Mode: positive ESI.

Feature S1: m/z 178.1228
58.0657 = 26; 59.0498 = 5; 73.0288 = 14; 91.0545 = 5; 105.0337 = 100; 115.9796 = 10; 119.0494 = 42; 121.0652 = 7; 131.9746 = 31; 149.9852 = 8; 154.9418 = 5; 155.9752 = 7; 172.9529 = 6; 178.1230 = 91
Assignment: Best ion formula, uncertain: C11H16NO+. (p = 0.66). It comes off at 109 s.
Candidates for C11H16NO [M]+, with the chance of each: 0.10 trimethyl(phenacyl)azanium, C[N+](C)(C)CC(=O)c1ccccc1; 0.90 not listed
Peaks: 58.0657 = C3H8N+ loss of C8H8O; 59.0498 = C3H7O+ loss of C8H9N; 91.0545 = C7H7+ loss of C4H9NO; 105.0337 = C7H5O+ loss of C4H11N; 119.0494 = C8H7O+ loss of C3H9N; 121.0652 = C8H9O+ loss of C3H7N; 178.1230 = precursor

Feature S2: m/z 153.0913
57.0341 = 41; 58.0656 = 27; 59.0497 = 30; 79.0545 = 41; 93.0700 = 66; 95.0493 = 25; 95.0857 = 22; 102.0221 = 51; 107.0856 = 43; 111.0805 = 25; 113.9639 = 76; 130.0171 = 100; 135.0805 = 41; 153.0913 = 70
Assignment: Ion C9H13O2+, likely [M+H]+ of C9H12O2; structure open. It comes off at 109 s.

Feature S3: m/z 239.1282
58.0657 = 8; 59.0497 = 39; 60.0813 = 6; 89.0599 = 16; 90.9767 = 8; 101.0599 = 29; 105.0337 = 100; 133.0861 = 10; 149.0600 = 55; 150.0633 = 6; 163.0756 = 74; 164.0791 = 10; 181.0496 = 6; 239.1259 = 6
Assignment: Ion C13H19O4+, likely [M+H]+ of C13H18O4; structure open. (p = 0.71). It comes off at 110 s.
Peaks: 59.0497 = C3H7O+ loss of C10H12O3; 89.0599 = C4H9O2+ loss of C9H10O2; 101.0599 = C5H9O2+ loss of C8H10O2; 105.0337 = C7H5O+ loss of C6H14O3; 133.0861 = C6H13O3+ loss of C7H6O; 149.0600 = C9H9O2+ loss of C4H10O2; 163.0756 = C10H11O2+ loss of C3H8O2; 181.0496 = C9H9O4+ loss of C4H10; 239.1259 = precursor

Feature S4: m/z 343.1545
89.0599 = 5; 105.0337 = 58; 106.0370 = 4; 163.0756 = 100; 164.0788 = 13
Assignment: [M+H]+ of C20H22O5; best candidate, uncertain: Di(propylene glycol) dibenzoate, CC(COCC(C)OC(=O)c1ccccc1)OC(=O)c1ccccc1. Class: Benzene and substituted derivatives. (p = 0.61). It comes off at 111 s.
Candidates for C20H22O5 [M+H]+, with the chance of each: 0.61 Di(propylene glycol) dibenzoate, CC(COCC(C)OC(=O)c1ccccc1)OC(=O)c1ccccc1; 0.11 2-(2-benzoyloxypropoxy)propyl benzoate, CC(COC(=O)c1ccccc1)OCC(C)OC(=O)c1ccccc1; 0.10 3-(3-benzoyloxypropoxy)propyl benzoate, O=C(OCCCOCCCOC(=O)c1ccccc1)c1ccccc1; 0.09 2-(1-benzoyloxypropan-2-yloxy)propyl benzoate, CC(COC(=O)c1ccccc1)OC(C)COC(=O)c1ccccc1; 0.09 not listed
Peaks: 105.0337 = C7H5O+; 163.0756 = C10H11O2+ loss of C10H12O3

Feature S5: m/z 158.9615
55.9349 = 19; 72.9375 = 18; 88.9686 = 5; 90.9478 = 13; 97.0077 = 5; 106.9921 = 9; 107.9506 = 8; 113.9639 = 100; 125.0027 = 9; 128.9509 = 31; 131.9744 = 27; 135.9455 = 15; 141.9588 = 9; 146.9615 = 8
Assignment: Reads as inorganic or metal-containing ion. (p = 0.80). It comes off at 111 s.

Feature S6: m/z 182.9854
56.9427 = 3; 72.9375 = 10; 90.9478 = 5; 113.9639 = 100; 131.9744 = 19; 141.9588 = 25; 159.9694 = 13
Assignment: Reads as inorganic or metal-containing ion. (p = 0.80). It comes off at 112 s.

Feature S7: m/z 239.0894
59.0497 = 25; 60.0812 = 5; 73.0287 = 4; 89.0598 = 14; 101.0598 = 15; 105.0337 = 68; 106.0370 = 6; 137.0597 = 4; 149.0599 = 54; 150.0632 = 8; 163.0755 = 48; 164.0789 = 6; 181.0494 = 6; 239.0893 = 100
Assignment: Best ion formula, uncertain: C10H16NaO5+. This ion alone may not settle the call. (p = 0.84). It comes off at 112 s.
Peaks: 59.0497 = C3H7O+ loss of C7H9NaO4; 73.0287 = C3H5O2+ loss of C7H11NaO3; 89.0598 = C4H9O2+ loss of C6H7NaO3; 101.0598 = C5H9O2+ loss of C5H7NaO3; 105.0337 = C7H5O+ loss of C3H11NaO4; 137.0597 = C8H9O2+ loss of C2H7NaO3; 149.0599 = C9H9O2+ loss of CH7NaO3; 163.0755 = C10H11O2+ loss of H5NaO3; 239.0893 = precursor

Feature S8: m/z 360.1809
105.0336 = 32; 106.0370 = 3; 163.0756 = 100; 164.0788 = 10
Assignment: [M+NH4]+ of C20H22O5; best candidate, uncertain: Di(propylene glycol) dibenzoate, CC(COCC(C)OC(=O)c1ccccc1)OC(=O)c1ccccc1. Class: Benzene and substituted derivatives. (p = 0.63). It comes off at 116 s.
Candidates for C20H22O5 [M+NH4]+, with the chance of each: 0.63 Di(propylene glycol) dibenzoate, CC(COCC(C)OC(=O)c1ccccc1)OC(=O)c1ccccc1; 0.14 2-(2-benzoyloxypropoxy)propyl benzoate, CC(COC(=O)c1ccccc1)OCC(C)OC(=O)c1ccccc1; 0.06 2-(1-benzoyloxypropan-2-yloxy)propyl benzoate, CC(COC(=O)c1ccccc1)OC(C)COC(=O)c1ccccc1; 0.04 3-(3-benzoyloxypropoxy)propyl benzoate, O=C(OCCCOCCCOC(=O)c1ccccc1)c1ccccc1; 0.13 not listed
Peaks: 105.0336 = C7H5O+; 163.0756 = C10H11O2+ loss of C10H15NO3

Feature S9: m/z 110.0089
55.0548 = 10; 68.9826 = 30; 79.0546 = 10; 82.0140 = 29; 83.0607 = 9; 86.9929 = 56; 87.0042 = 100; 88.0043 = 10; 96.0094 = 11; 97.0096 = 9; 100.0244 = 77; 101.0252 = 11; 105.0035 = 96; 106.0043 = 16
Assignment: Reads as magnesium adduct ion (MgC3H4NO2+). (p = 0.88). It comes off at 116 s.

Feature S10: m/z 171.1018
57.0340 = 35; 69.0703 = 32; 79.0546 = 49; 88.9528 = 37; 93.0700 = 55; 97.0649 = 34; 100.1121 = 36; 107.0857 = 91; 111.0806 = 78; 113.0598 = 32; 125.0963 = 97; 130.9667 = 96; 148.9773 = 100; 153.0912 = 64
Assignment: Ion C9H15O3+, likely [M+H]+ of C9H14O3; structure open. (p = 0.96). It comes off at 117 s.
Peaks: 57.0340 = C3H5O+ loss of C6H10O2; 69.0703 = C5H9+ loss of C4H6O3; 79.0546 = C6H7+ loss of C3H8O3; 93.0700 = C7H9+ loss of C2H6O3; 97.0649 = C6H9O+ loss of C3H6O2; 107.0857 = C8H11+ loss of CH2O2 + H2O; 111.0806 = C7H11O+ loss of C2H4O2; 113.0598 = C6H9O2+ loss of C3H6O; 125.0963 = C8H13O+ loss of CH2O2; 153.0912 = C9H13O2+ loss of H2O

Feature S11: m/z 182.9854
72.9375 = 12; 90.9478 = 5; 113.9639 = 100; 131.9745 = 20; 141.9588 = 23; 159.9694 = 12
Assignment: Reads as inorganic or metal-containing ion. (p = 0.80). It comes off at 122 s.

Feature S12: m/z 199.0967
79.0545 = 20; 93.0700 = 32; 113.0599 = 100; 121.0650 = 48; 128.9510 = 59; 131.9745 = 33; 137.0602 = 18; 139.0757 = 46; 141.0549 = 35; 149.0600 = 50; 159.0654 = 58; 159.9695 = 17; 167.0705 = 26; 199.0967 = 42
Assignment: Ion C10H15O4+, likely [M+H]+ of C10H14O4; structure open. (p = 0.75). It comes off at 125 s.
Peaks: 79.0545 = C6H7+ loss of C4H8O4; 93.0700 = C7H9+ loss of C3H6O4; 113.0599 = C6H9O2+ loss of C4H6O2; 121.0650 = C8H9O+ loss of C2H6O3; 137.0602 = C8H9O2+ loss of C2H6O2; 139.0757 = C8H11O2+ loss of C2H4O2; 141.0549 = C7H9O3+ loss of C3H6O; 149.0600 = C9H9O2+ loss of CH6O2; 159.0654 = C7H11O4+ loss of C3H4; 167.0705 = C9H11O3+ loss of CH4O; 199.0967 = precursor

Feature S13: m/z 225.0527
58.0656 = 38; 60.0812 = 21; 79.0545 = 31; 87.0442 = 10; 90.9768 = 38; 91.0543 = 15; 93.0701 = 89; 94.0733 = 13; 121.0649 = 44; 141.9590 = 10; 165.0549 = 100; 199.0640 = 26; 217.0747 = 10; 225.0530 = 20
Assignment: Ion formula C9H14KO4+; adduct and structure open. This ion alone may not settle the call. It comes off at 127 s.

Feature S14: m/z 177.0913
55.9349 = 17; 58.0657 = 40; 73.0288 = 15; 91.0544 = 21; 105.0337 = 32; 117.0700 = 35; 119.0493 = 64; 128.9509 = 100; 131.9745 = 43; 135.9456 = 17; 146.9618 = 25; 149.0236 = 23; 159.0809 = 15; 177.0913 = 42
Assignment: Ion formula C11H13O2+; adduct and structure open. This scan alone may not settle the call. Some main peaks are unassigned, so the spectrum may be mixed. It comes off at 130 s.

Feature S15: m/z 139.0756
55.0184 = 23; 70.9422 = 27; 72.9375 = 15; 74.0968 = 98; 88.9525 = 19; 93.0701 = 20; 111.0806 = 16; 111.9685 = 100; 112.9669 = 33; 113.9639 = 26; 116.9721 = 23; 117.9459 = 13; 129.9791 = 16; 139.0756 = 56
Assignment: Best ion formula, uncertain: C8H11O2+. Some main peaks are unassigned, so the spectrum may be mixed. It comes off at 131 s.

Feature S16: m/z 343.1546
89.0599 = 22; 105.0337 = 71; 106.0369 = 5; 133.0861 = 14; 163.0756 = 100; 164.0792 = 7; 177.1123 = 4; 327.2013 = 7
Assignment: [M+H]+ of C20H22O5; best candidate, uncertain: Di(propylene glycol) dibenzoate, CC(COCC(C)OC(=O)c1ccccc1)OC(=O)c1ccccc1. Class: Benzene and substituted derivatives. (p = 0.59). It comes off at 132 s.
Candidates for C20H22O5 [M+H]+, with the chance of each: 0.59 Di(propylene glycol) dibenzoate, CC(COCC(C)OC(=O)c1ccccc1)OC(=O)c1ccccc1; 0.11 2-(2-benzoyloxypropoxy)propyl benzoate, CC(COC(=O)c1ccccc1)OCC(C)OC(=O)c1ccccc1; 0.10 3-(3-benzoyloxypropoxy)propyl benzoate, O=C(OCCCOCCCOC(=O)c1ccccc1)c1ccccc1; 0.09 2-(1-benzoyloxypropan-2-yloxy)propyl benzoate, CC(COC(=O)c1ccccc1)OC(C)COC(=O)c1ccccc1; 0.11 not listed
Peaks: 105.0337 = C7H5O+; 163.0756 = C10H11O2+ loss of C10H12O3

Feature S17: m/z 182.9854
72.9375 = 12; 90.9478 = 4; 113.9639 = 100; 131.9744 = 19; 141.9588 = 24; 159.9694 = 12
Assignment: Reads as inorganic or metal-containing ion. (p = 0.80). It comes off at 133 s.

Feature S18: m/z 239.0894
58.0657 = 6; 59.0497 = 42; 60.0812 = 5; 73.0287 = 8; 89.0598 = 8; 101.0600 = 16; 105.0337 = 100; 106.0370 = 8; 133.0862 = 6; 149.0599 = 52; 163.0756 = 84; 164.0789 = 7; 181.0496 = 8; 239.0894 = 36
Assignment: Ion C10H16NaO5+, likely [M+Na]+ of C10H16O5; structure open. This ion alone may not settle the call. (p = 0.72). It comes off at 133 s.
Peaks: 59.0497 = C3H7O+ loss of C7H9NaO4; 73.0287 = C3H5O2+ loss of C7H11NaO3; 89.0598 = C4H9O2+ loss of C6H7NaO3; 101.0600 = C5H9O2+ loss of C5H7NaO3; 105.0337 = C7H5O+ loss of C3H11NaO4; 133.0862 = C6H13O3+ loss of C4H3NaO2; 149.0599 = C9H9O2+ loss of CH7NaO3; 163.0756 = C10H11O2+ loss of H5NaO3; 239.0894 = precursor

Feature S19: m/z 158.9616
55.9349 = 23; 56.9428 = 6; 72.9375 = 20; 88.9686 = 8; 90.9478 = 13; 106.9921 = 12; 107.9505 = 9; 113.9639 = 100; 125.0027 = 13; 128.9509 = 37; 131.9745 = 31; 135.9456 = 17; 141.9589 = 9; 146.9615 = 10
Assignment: Reads as inorganic or metal-containing ion. (p = 0.80). It comes off at 136 s.

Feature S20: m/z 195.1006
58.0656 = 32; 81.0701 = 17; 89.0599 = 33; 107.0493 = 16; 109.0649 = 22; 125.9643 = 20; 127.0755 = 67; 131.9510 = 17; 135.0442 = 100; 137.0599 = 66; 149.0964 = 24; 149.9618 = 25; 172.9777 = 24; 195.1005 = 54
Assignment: Fragments with one fitting formula: 149.0964 C10H13O+, 137.0599 C8H9O2+, 127.0755 C7H11O2+, 109.0649 C7H9O+, 107.0493 C7H7O+, 89.0599 C4H9O2+, 81.0701 C6H9+, 58.0656 C3H8N+. Possible markers: 89.0599 (polyethylene glycol unit). It comes off at 136 s.

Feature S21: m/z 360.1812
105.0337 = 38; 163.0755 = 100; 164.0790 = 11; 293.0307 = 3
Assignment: [M+NH4]+ of C20H22O5; best candidate, uncertain: Di(propylene glycol) dibenzoate, CC(COCC(C)OC(=O)c1ccccc1)OC(=O)c1ccccc1. Class: Benzene and substituted derivatives. (p = 0.63). It comes off at 137 s.
Candidates for C20H22O5 [M+NH4]+, with the chance of each: 0.63 Di(propylene glycol) dibenzoate, CC(COCC(C)OC(=O)c1ccccc1)OC(=O)c1ccccc1; 0.14 2-(2-benzoyloxypropoxy)propyl benzoate, CC(COC(=O)c1ccccc1)OCC(C)OC(=O)c1ccccc1; 0.06 2-(1-benzoyloxypropan-2-yloxy)propyl benzoate, CC(COC(=O)c1ccccc1)OC(C)COC(=O)c1ccccc1; 0.04 3-(3-benzoyloxypropoxy)propyl benzoate, O=C(OCCCOCCCOC(=O)c1ccccc1)c1ccccc1; 0.13 not listed
Peaks: 105.0337 = C7H5O+; 163.0755 = C10H11O2+ loss of C10H15NO3

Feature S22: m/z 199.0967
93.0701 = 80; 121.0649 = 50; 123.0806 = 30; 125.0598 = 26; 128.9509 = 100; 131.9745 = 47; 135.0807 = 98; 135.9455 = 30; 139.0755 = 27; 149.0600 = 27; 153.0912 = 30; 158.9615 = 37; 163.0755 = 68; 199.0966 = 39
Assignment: Ion C10H15O4+, likely [M+H]+ of C10H14O4; structure open. (p = 0.79). It comes off at 142 s.
Peaks: 93.0701 = C7H9+ loss of C3H6O4; 121.0649 = C8H9O+ loss of C2H6O3; 123.0806 = C8H11O+ loss of C2H4O3; 125.0598 = C7H9O2+ loss of C3H6O2; 135.0807 = C9H11O+ loss of CH2O2 + H2O; 139.0755 = C8H11O2+ loss of C2H4O2; 149.0600 = C9H9O2+ loss of CH6O2; 153.0912 = C9H13O2+ loss of CH2O2; 163.0755 = C10H11O2+ loss of 2 H2O; 199.0966 = precursor

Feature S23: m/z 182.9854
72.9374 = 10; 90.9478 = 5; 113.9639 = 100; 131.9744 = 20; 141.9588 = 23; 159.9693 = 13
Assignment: Reads as inorganic or metal-containing ion. (p = 0.80). It comes off at 144 s.

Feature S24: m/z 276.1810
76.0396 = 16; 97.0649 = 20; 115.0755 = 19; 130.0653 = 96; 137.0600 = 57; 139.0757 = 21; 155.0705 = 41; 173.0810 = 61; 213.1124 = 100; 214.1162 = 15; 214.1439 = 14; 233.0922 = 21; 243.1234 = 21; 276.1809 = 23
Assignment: Best ion formula, uncertain: C13H26NO5+. (p = 0.51). It comes off at 148 s.
Peaks: 76.0396 = C2H6NO2+; 97.0649 = C6H9O+ loss of C7H17NO4; 115.0755 = C6H11O2+ loss of C7H15NO3; 130.0653 = C9H8N+ loss of C4H18O5; 137.0600 = C8H9O2+ loss of C5H17NO3; 139.0757 = C8H11O2+ loss of C5H15NO3; 173.0810 = C8H13O4+ loss of C5H13NO; 213.1124 = C11H17O4+ loss of C2H9NO; 214.1439 = C11H20NO3+ loss of C2H6O2; 276.1809 = precursor

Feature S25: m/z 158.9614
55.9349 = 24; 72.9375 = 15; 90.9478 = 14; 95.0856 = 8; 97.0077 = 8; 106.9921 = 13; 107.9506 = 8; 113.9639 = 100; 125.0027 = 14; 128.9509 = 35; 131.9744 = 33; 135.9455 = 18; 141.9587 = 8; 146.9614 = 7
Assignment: Reads as inorganic or metal-containing ion. (p = 0.80). It comes off at 149 s.

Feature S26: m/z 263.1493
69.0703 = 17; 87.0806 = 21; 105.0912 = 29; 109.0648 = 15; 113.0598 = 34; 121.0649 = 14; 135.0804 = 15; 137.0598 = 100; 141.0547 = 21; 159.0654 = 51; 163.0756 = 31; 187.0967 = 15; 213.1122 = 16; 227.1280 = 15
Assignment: Ion C12H23O6+, likely [M+H]+ of C12H22O6; structure open. This scan alone may not settle the call. (p = 0.84). It comes off at 152 s.
Peaks: 69.0703 = C5H9+ loss of C7H14O6; 87.0806 = C5H11O+ loss of C7H12O5; 105.0912 = C5H13O2+ loss of C7H10O4; 109.0648 = C7H9O+ loss of C5H14O5; 113.0598 = C6H9O2+ loss of C6H14O4; 121.0649 = C8H9O+ loss of C4H14O5; 135.0804 = C9H11O+ loss of C3H12O5; 137.0598 = C8H9O2+ loss of C4H14O4; 141.0547 = C7H9O3+ loss of C5H14O3; 159.0654 = C7H11O4+ loss of C5H12O2; 163.0756 = C10H11O2+ loss of C2H12O4; 187.0967 = C9H15O4+ loss of C3H8O2; 213.1122 = C11H17O4+ loss of CH6O2; 227.1280 = C12H19O4+ loss of 2 H2O

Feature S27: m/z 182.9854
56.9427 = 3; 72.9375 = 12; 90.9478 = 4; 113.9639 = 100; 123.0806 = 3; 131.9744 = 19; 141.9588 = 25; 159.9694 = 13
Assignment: Reads as inorganic or metal-containing ion. (p = 0.80). It comes off at 157 s.

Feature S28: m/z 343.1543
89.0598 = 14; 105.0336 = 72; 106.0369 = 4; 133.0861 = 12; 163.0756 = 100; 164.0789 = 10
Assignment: [M+H]+ of C20H22O5; best candidate, uncertain: Di(propylene glycol) dibenzoate, CC(COCC(C)OC(=O)c1ccccc1)OC(=O)c1ccccc1. Class: Benzene and substituted derivatives. (p = 0.60). It comes off at 159 s.
Candidates for C20H22O5 [M+H]+, with the chance of each: 0.60 Di(propylene glycol) dibenzoate, CC(COCC(C)OC(=O)c1ccccc1)OC(=O)c1ccccc1; 0.11 2-(2-benzoyloxypropoxy)propyl benzoate, CC(COC(=O)c1ccccc1)OCC(C)OC(=O)c1ccccc1; 0.10 3-(3-benzoyloxypropoxy)propyl benzoate, O=C(OCCCOCCCOC(=O)c1ccccc1)c1ccccc1; 0.09 2-(1-benzoyloxypropan-2-yloxy)propyl benzoate, CC(COC(=O)c1ccccc1)OC(C)COC(=O)c1ccccc1; 0.10 not listed
Peaks: 105.0336 = C7H5O+; 163.0756 = C10H11O2+ loss of C10H12O3

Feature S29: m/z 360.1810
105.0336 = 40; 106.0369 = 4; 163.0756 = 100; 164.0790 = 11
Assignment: [M+NH4]+ of C20H22O5; best candidate, uncertain: Di(propylene glycol) dibenzoate, CC(COCC(C)OC(=O)c1ccccc1)OC(=O)c1ccccc1. Class: Benzene and substituted derivatives. (p = 0.63). It comes off at 160 s.
Candidates for C20H22O5 [M+NH4]+, with the chance of each: 0.63 Di(propylene glycol) dibenzoate, CC(COCC(C)OC(=O)c1ccccc1)OC(=O)c1ccccc1; 0.14 2-(2-benzoyloxypropoxy)propyl benzoate, CC(COC(=O)c1ccccc1)OCC(C)OC(=O)c1ccccc1; 0.06 2-(1-benzoyloxypropan-2-yloxy)propyl benzoate, CC(COC(=O)c1ccccc1)OC(C)COC(=O)c1ccccc1; 0.04 3-(3-benzoyloxypropoxy)propyl benzoate, O=C(OCCCOCCCOC(=O)c1ccccc1)c1ccccc1; 0.13 not listed
Peaks: 105.0336 = C7H5O+; 163.0756 = C10H11O2+ loss of C10H15NO3

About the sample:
Organism: Mus musculus
Instrument: Q Exactive
Material: serum
Method: C18 positive mode DDA Q Exactive
Data set: Maternal Infant Mouse Antibiotics
Repository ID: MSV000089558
